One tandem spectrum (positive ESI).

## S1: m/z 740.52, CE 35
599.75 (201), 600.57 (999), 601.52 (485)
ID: Ion formula probably C41H75NO8P+. The call may need more than this one scan. Confidence 0.75. It comes off at 77.1 min.

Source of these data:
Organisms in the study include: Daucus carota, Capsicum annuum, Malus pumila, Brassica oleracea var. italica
Acquired on: LTQ-FT (Thermo Fisher Scientific)
Sample metadata: isolate: KDRI2022_SE62_KP001; tissue: fruit; organism: Malus pumila
Project: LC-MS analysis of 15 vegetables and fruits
